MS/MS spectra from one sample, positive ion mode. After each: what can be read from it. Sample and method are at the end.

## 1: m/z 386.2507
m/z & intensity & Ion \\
95.085 & 309 & C7H11+ \\
104.033 & 253 & C3H6NO3+ \\
113.095 & 658 & C7H13O+ \\
133.100 & 492 & C10H13+ \\
136.974 & 183 &  \\
215.106 & 315 &  \\
266.248 & 303 & C17H32NO+ \\
278.248 & 905 & C18H32NO+ \\
279.252 & 248 &  \\
280.262 & 274 & C18H34NO+ \\
296.259 & 999 & C18H34NO2+ loss of C2H2O4 \\
297.262 & 313 &  \\
314.269 & 359 & C18H36NO3+ loss of C2O3 \\
386.255 & 418 & C20H36NO6+ precursor \\
Result: C20H36NO6+; most likely C20H35NO6 as [M+H]+. No structure assigned. Estimated probability 0.79. Elutes at 549 s.

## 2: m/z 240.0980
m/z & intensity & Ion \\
152.061 & 112 &  \\
153.069 & 71 & C12H9+ loss of C3H5NO2 \\
165.070 & 66 & C13H9+ loss of C2H5NO2 \\
167.085 & 36 & C13H11+ loss of C2H3NO2 \\
179.073 & 26 &  \\
181.065 & 34 & C13H9O+ loss of C2H5NO \\
193.089 & 54 &  \\
194.096 & 93 & C14H12N+ loss of CH2O2 \\
195.080 & 37 & C14H11O+ loss of CH3NO \\
196.076 & 45 & C13H10NO+ loss of C2H4O \\
197.083 & 35 &  \\
222.091 & 62 & C15H12NO+ loss of H2O \\
225.078 & 123 &  \\
240.102 & 999 & C15H14NO2+ precursor \\
Result: Best ion formula, uncertain: C15H14NO2+. Estimated probability 0.73. Elutes at 468 s.

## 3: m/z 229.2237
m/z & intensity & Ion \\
172.206 & 567 & C11H26N+ loss of C2H3NO \\
173.209 & 89 &  \\
229.227 & 999 & C13H29N2O+ precursor \\
Result: C13H29N2O+; most likely C13H28N2O as [M+H]+. No structure assigned. A better scan would help confirm this. Estimated probability 0.73. Elutes at 588 s.
Candidates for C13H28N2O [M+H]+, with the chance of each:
2-amino-N-undecylacetamide, CCCCCCCCCCCNC(=O)CN: 35%
not listed: 65%

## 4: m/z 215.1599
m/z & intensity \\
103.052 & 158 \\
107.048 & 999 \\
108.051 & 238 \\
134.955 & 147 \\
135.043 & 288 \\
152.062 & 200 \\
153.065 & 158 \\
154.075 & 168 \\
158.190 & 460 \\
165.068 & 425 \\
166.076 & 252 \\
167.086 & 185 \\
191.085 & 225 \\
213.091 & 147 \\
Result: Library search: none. Formula: undetermined. Elutes at 554 s.

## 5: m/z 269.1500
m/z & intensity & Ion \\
103.053 & 139 & C8H7+ \\
107.048 & 635 & C7H7O+ \\
108.051 & 75 &  \\
123.043 & 104 & C7H7O2+ \\
135.043 & 905 & C8H7O2+ \\
136.047 & 83 &  \\
152.062 & 209 &  \\
165.070 & 170 & C13H9+ \\
166.076 & 103 &  \\
167.086 & 247 & C13H11+ \\
177.070 & 132 &  \\
195.080 & 130 & C14H11O+ loss of C4H10O \\
213.091 & 999 & C14H13O2+ loss of C4H8 \\
214.094 & 161 &  \\
Result: Best ion formula, uncertain: C18H21O2+. A better scan would help confirm this. Estimated probability 0.61. Elutes at 553 s.

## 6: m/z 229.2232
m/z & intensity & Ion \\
125.071 & 39 &  \\
172.206 & 999 & C11H26N+ loss of C2H3NO \\
173.210 & 80 &  \\
181.095 & 32 &  \\
182.155 & 59 &  \\
203.084 & 40 &  \\
Result: C13H29N2O+; most likely C13H28N2O as [M+H]+. No structure assigned. A better scan would help confirm this. Estimated probability 0.84. Elutes at 582 s.
Candidates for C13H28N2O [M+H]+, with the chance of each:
2-amino-N-undecylacetamide, CCCCCCCCCCCNC(=O)CN: 39%
not listed: 61%

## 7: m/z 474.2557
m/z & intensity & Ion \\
102.066 & 369 &  \\
115.075 & 79 & C6H11O2+ \\
120.966 & 110 & C2H2O4P+ \\
124.080 & 180 &  \\
133.084 & 330 & C6H13O3+ \\
177.110 & 93 & C8H17O4+ \\
233.091 & 231 &  \\
250.142 & 446 &  \\
264.156 & 724 & C13H23NNaO3+ \\
265.160 & 115 &  \\
282.166 & 102 &  \\
334.139 & 107 &  \\
362.134 & 95 & C13H26NNaO7P+ \\
474.259 & 999 & C21H42NNaO7P+ precursor \\
Result: A weak lead: LPE 16:1, C21H42NO7P, [M+Na]+. A better scan would help confirm this. Estimated probability 0.57. Elutes at 571 s.

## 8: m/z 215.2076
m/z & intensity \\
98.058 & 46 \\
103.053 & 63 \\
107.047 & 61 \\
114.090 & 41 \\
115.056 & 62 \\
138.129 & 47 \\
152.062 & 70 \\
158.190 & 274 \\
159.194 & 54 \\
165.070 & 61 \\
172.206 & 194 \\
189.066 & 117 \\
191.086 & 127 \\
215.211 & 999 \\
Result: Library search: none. Formula: undetermined. Elutes at 558 s.

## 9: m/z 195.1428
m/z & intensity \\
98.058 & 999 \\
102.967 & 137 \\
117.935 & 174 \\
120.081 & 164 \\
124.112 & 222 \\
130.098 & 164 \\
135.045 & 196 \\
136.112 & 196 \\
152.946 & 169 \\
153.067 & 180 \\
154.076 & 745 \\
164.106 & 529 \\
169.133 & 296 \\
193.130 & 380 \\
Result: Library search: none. Formula: undetermined. Elutes at 686 s.

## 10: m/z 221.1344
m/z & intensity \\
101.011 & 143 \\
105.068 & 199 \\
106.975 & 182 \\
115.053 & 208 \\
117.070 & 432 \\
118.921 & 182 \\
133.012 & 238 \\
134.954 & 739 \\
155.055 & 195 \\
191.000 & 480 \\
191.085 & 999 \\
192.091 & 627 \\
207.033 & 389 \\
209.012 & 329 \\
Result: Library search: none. Formula: undetermined. Elutes at 575 s.

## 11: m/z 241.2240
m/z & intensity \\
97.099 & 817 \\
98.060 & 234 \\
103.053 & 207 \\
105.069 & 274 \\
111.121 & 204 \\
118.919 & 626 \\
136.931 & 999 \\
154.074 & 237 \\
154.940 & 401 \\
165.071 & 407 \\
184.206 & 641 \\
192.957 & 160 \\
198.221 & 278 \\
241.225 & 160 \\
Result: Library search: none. Formula: undetermined. By mass alone: 97.099 C7H13+. Elutes at 592 s.

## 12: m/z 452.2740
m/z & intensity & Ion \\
123.115 & 46 & C9H15+ \\
182.154 & 74 & C11H20NO+ \\
196.170 & 172 & C12H22NO+ \\
228.159 & 441 & C12H22NO3+ \\
229.163 & 58 &  \\
242.175 & 999 & C13H24NO3+ \\
243.178 & 111 &  \\
Result: Likely the lipid LPE 16:1 (C21H42NO7P, [M+H]+). A better scan would help confirm this. Estimated probability 0.71. Elutes at 570 s.

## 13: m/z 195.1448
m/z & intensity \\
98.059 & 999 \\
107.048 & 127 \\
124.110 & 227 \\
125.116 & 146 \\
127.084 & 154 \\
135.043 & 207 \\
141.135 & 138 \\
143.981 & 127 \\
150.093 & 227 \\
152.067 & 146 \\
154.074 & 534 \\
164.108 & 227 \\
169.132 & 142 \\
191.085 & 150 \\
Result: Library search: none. Formula: undetermined. Mass differences fit C5H8 to 127.084. Elutes at 673 s.

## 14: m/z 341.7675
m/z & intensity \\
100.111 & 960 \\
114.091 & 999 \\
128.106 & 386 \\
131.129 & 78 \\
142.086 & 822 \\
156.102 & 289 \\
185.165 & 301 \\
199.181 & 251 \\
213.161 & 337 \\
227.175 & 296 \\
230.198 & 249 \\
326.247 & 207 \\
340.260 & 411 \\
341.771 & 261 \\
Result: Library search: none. Formula: undetermined. By mass alone: 131.129 C5H15N4+, 100.111 C6H14N+. Elutes at 311 s.

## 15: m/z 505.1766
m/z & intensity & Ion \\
102.067 & 322 &  \\
124.080 & 225 &  \\
133.085 & 386 &  \\
146.060 & 123 & C9H8NO+ \\
177.113 & 131 &  \\
178.032 & 147 & C9H8NOS+ \\
190.033 & 108 & C10H8NOS+ \\
205.043 & 999 & C10H9N2OS+ \\
206.047 & 138 &  \\
216.011 & 135 & C11H6NO2S+ \\
243.047 & 237 & C14H11O2S+ \\
251.048 & 946 &  \\
252.052 & 103 &  \\
488.152 & 354 & C28H26NO5S+ loss of NH3 \\
Result: C28H29N2O5S+; most likely C28H28N2O5S as [M+H]+. No structure assigned. A better scan would help confirm this. Estimated probability 0.77. Elutes at 462 s.

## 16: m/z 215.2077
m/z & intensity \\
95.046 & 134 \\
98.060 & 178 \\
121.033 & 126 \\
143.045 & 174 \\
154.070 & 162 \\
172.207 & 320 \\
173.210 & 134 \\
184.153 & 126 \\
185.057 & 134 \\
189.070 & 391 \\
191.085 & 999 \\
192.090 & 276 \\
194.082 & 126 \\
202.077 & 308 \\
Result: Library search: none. Formula: undetermined. Elutes at 568 s.

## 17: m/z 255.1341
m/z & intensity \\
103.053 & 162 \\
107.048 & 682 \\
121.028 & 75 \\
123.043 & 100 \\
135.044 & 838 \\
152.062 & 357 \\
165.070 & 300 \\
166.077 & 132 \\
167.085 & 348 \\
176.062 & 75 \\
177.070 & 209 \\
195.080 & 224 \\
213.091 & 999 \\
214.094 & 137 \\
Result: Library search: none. Candidate ion formulas, none certain: C17H19O2+ (88% of fragment height). Assuming C17H19O2+: fragments: 213.091 C14H13O2+, 195.080 C14H11O+, 177.070 C14H9+, 167.085 C13H11+, 165.070 C13H9+, 135.044 C8H7O2+, 123.043 C7H7O2+, 121.028 C7H5O2+, 107.048 C7H7O+, 103.053 C8H7+. Elutes at 529 s.

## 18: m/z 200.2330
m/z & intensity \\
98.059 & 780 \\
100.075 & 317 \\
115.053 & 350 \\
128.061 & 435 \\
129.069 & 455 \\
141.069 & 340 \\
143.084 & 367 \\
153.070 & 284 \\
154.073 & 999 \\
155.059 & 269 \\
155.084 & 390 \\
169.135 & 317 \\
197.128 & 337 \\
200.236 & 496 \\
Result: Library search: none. Formula: undetermined. Elutes at 516 s.

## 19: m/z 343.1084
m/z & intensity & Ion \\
104.048 & 125 & C7H6N+ \\
116.016 & 999 & C4H6NOS+ \\
118.011 & 56 &  \\
144.011 & 216 & C5H6NO2S+ \\
155.085 & 254 & C12H11+ \\
162.022 & 276 & C5H8NO3S+ \\
165.070 & 168 & C13H9+ \\
182.096 & 203 & C13H12N+ \\
197.042 & 110 & C13H9S+ \\
207.104 & 56 &  \\
239.049 & 64 &  \\
240.084 & 296 & C15H14NS+ \\
315.080 & 72 & C16H15N2O3S+ loss of C2H4 \\
343.111 & 202 & C18H19N2O3S+ precursor \\
Result: Best ion formula, uncertain: C18H19N2O3S+. Estimated probability 0.57. Elutes at 497 s.

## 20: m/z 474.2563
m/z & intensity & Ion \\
102.066 & 34 &  \\
120.965 & 103 &  \\
145.998 & 39 &  \\
176.992 & 34 &  \\
195.003 & 111 &  \\
311.257 & 235 &  \\
312.262 & 38 &  \\
351.251 & 50 & C19H36NaO4+ \\
413.207 & 122 & C19H35NaO6P+ loss of C2H7NO \\
431.217 & 999 & C19H37NaO7P+ loss of C2H5N \\
432.219 & 154 &  \\
433.222 & 32 &  \\
474.258 & 247 & C21H42NNaO7P+ precursor \\
Result: A weak lead: LPE 16:1, C21H42NO7P, [M+Na]+. Estimated probability 0.52. Elutes at 592 s.

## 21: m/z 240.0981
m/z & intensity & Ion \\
128.061 & 19 &  \\
152.062 & 68 &  \\
153.069 & 48 & C12H9+ loss of C3H5NO2 \\
165.070 & 44 & C13H9+ loss of C2H5NO2 \\
167.085 & 35 & C13H11+ loss of C2H3NO2 \\
181.065 & 28 & C13H9O+ loss of C2H5NO \\
193.088 & 34 &  \\
194.096 & 60 & C14H12N+ loss of CH2O2 \\
195.080 & 25 & C14H11O+ loss of CH3NO \\
196.077 & 22 &  \\
197.083 & 24 &  \\
222.091 & 54 & C15H12NO+ loss of H2O \\
225.079 & 92 &  \\
240.102 & 999 & C15H14NO2+ precursor \\
Result: Best ion formula, uncertain: C15H14NO2+. Estimated probability 0.73. Elutes at 472 s.

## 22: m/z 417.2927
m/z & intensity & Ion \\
95.085 & 167 & C7H11+ \\
104.033 & 557 & C3H6NO3+ \\
109.100 & 600 & C8H13+ \\
133.100 & 184 & C10H13+ \\
280.263 & 121 & C18H34NO+ \\
292.263 & 592 & C19H34NO+ \\
293.267 & 135 &  \\
294.279 & 197 & C19H36NO+ \\
310.274 & 916 & C19H36NO2+ \\
311.277 & 205 &  \\
338.269 & 204 & C20H36NO3+ loss of CH5NO3 \\
356.280 & 999 & C20H38NO4+ loss of CH3NO2 \\
357.284 & 190 &  \\
417.297 & 171 & C21H41N2O6+ precursor \\
Result: C21H41N2O6+; most likely C21H40N2O6 as [M+H]+. No structure assigned. Estimated probability 0.78. Elutes at 489 s.

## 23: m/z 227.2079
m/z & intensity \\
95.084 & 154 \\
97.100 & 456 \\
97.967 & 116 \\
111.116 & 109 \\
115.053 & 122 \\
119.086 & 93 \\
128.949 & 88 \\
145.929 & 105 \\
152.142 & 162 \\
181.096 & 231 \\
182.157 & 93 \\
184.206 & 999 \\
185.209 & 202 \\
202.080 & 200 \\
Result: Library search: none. Candidate ion formulas, none certain: C13H27N2O+ (44% of fragment height). Elutes at 565 s.

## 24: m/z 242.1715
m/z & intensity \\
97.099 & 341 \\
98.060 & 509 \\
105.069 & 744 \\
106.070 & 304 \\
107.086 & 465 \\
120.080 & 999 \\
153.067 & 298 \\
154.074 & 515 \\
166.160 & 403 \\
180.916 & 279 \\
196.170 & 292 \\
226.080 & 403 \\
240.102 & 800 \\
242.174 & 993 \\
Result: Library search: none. Formula: undetermined. By mass alone: 97.099 C7H13+. Elutes at 566 s.

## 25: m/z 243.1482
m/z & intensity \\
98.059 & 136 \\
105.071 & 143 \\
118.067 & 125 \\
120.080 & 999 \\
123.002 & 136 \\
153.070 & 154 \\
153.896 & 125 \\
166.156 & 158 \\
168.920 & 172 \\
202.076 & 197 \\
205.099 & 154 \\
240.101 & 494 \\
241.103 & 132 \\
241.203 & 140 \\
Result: Best ion formula, uncertain: C15H19N2O+. A better scan would help confirm this. Much of the strong signal is not assigned to this ion. Elutes at 576 s.

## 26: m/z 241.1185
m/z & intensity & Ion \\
103.053 & 187 & C8H7+ \\
105.069 & 159 & C8H9+ \\
107.048 & 460 & C7H7O+ \\
135.043 & 431 & C8H7O2+ \\
135.080 & 165 & C9H11O+ \\
152.062 & 197 &  \\
163.075 & 314 & C10H11O2+ loss of C6H6 \\
165.070 & 340 & C13H9+ loss of C3H8O2 \\
167.085 & 248 & C13H11+ loss of C3H6O2 \\
195.080 & 158 & C14H11O+ loss of C2H6O \\
211.076 & 421 & C14H11O2+ loss of C2H6 \\
212.083 & 999 &  \\
213.090 & 351 & C14H13O2+ loss of C2H4 \\
241.122 & 199 & C16H17O2+ precursor \\
Result: Best ion formula, uncertain: C16H17O2+. Possibly formed in the source. Estimated probability 0.56. Elutes at 494 s.

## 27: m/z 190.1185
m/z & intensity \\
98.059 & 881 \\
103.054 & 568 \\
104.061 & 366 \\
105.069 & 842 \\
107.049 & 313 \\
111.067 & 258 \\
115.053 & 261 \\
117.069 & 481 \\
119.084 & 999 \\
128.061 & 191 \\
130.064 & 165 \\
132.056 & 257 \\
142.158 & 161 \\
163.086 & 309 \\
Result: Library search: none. Formula: undetermined. Elutes at 347 s.

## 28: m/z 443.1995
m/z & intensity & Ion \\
133.064 & 128 & C9H9O+ \\
149.059 & 185 & C9H9O2+ \\
159.044 & 339 & C10H7O2+ \\
176.057 & 144 &  \\
176.070 & 169 & C10H10NO2+ \\
215.107 & 738 & C14H15O2+ \\
232.134 & 999 & C14H18NO2+ \\
233.118 & 295 & C14H17O3+ \\
233.136 & 150 &  \\
250.144 & 836 & C14H20NO3+ \\
268.155 & 485 & C14H22NO4+ from *NC(CC(C)C)C(O)Cc1cccc(O)c1C(=O)O \\
407.181 & 185 & C20H27N2O7+ loss of 2 H2O \\
425.192 & 253 & C20H29N2O8+ loss of H2O \\
443.202 & 402 & C20H31N2O9+ precursor \\
Result: Likely Amicoumacin B, CC(C)CC(NC(=O)C(O)C(O)C(N)CC(=O)O)C(O)Cc1cccc(O)c1C(=O)O (C20H30N2O9, [M+H]+). Likely class: Carboxylic acids and derivatives. Estimated probability 0.74. Elutes at 312 s.
Candidates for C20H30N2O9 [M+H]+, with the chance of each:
Amicoumacin B, CC(C)CC(NC(=O)C(O)C(O)C(N)CC(=O)O)C(O)Cc1cccc(O)c1C(=O)O: 74%
not listed: 26%

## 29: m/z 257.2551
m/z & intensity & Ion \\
167.074 & 15 &  \\
200.237 & 461 & C13H30N+ loss of C2H3NO \\
201.241 & 68 &  \\
257.259 & 999 & C15H33N2O+ precursor \\
Result: C15H33N2O+; most likely C15H32N2O as [M+H]+. No structure assigned. A better scan would help confirm this. Estimated probability 0.75. Elutes at 662 s.

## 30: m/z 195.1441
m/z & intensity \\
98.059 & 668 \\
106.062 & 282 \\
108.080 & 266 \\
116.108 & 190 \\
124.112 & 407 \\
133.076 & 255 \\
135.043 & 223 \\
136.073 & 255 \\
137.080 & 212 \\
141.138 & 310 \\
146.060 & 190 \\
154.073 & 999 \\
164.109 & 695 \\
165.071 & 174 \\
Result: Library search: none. Formula: undetermined. By mass alone: 141.138 C8H17N2+. Elutes at 671 s.

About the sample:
Source: Photorhabdus or Xenorhabdus
Instrument: impact
Preparation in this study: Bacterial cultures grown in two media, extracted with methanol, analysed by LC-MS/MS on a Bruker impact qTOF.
Method: Bruker impact qTOF LC-MS/MS
Material: bacterial culture extract
Extract: methanol
Project: PhotoXeno Thai screen
